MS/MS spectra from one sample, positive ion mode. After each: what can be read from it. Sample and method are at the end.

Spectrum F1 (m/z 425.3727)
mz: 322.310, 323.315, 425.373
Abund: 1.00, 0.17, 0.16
[M+H]+ of C25H48N2O3; a weak lead is CCCCCCCCC=CCCCCCCCC(=O)NCCC[N+](C)(C)CC(=O)[O-] or something close to it. (p = 0.69). tR 6.2 min.
Candidates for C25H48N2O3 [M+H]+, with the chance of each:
  69% CCCCCCCCC=CCCCCCCCC(=O)NCCC[N+](C)(C)CC(=O)[O-]
  31% not listed
Annotated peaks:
  322.310 = C21H40NO+
  425.373 = C25H49N2O3+ precursor

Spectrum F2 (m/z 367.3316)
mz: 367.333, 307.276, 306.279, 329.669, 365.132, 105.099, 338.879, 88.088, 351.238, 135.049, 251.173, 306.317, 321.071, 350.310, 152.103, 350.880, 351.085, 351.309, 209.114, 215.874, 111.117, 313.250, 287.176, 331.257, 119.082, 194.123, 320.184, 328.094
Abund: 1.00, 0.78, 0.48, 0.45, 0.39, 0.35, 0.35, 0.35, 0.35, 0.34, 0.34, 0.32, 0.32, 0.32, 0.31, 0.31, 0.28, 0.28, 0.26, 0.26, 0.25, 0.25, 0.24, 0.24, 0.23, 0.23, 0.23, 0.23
Low-mass fragments fit 111.117 C8H15+, 88.088 C3H10N3+. Formula: undetermined. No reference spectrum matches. tR 5.7 min.

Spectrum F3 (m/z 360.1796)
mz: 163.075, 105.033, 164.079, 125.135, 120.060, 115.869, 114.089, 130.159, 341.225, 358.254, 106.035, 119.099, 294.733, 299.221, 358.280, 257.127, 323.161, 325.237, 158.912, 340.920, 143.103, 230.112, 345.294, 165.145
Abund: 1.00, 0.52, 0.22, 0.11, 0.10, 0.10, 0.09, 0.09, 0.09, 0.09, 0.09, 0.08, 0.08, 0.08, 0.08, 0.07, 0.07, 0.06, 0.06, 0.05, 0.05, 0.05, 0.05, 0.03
The ion is C20H26NO5+. This scan alone may not settle the call. (p = 0.91). tR 6.1 min.
Annotated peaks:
  105.033 = C7H5O+
  130.159 = C8H20N+
  163.075 = C10H11O2+

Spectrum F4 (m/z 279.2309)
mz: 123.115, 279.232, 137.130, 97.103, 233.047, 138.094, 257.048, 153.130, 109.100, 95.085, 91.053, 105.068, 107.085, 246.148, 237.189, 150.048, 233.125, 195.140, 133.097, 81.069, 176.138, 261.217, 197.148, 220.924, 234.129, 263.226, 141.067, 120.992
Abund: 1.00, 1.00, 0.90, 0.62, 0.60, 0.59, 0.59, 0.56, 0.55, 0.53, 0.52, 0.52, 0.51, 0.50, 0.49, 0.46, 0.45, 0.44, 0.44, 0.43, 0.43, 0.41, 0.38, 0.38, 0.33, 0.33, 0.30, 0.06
Best ion formula, uncertain: C18H31O2+. Much of the strong signal is not assigned to this ion. tR 6.1 min.

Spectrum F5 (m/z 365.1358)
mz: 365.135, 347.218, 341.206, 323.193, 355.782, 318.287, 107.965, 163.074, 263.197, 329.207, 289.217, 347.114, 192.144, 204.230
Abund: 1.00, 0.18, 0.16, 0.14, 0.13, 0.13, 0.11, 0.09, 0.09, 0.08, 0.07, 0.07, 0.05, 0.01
Best ion formula, uncertain: C20H22NaO5+. Another ion of the same compound would help confirm this. tR 6.2 min.

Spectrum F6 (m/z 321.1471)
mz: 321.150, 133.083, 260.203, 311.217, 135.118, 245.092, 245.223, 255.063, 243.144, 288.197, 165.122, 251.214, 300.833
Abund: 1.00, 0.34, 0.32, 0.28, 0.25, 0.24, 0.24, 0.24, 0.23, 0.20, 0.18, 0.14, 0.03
Low-mass fragments fit 165.122 C6H17N2O3+, 135.118 C10H15+. Formula: undetermined. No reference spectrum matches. tR 5.7 min.

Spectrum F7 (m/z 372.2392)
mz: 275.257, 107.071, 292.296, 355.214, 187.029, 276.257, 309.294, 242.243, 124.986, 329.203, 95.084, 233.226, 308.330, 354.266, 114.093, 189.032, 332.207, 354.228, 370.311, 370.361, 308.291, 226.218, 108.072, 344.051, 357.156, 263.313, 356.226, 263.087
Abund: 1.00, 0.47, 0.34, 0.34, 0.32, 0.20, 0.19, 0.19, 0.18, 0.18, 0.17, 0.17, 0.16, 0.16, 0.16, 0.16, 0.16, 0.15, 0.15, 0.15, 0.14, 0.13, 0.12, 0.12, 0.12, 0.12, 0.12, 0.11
The ion is C16H38NO6S+. This scan alone may not settle the call. tR 6.2 min.

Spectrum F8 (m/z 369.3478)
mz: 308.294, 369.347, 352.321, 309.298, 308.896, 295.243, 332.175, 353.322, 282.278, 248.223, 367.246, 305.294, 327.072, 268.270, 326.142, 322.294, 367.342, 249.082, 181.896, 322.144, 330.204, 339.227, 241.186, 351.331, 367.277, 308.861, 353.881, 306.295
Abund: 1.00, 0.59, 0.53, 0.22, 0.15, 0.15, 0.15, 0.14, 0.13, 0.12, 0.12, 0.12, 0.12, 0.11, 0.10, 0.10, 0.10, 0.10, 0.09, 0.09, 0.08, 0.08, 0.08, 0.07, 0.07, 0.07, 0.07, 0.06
Best ion formula, uncertain: C22H45N2O2+. (p = 0.88). tR 6.0 min.
Annotated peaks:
  282.278 = C18H36NO+ (loss of C4H9NO)
  305.294 = C20H37N2+ (loss of C2H8O2)
  308.294 = C20H38NO+ (loss of C2H7NO)
  352.321 = C22H42NO2+ (loss of NH3)
  369.347 = C22H45N2O2+ precursor

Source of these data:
Organism: Homo sapiens
Instrument: maXis
Study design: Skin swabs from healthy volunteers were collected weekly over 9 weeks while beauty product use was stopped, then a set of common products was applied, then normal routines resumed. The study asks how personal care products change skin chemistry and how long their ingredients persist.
Time: week 9
Clinical group: healthy
Method: C18 positive ESI, maXis Q-TOF
Treatment: personal products resumed
Material: skin swab, Arm
Project: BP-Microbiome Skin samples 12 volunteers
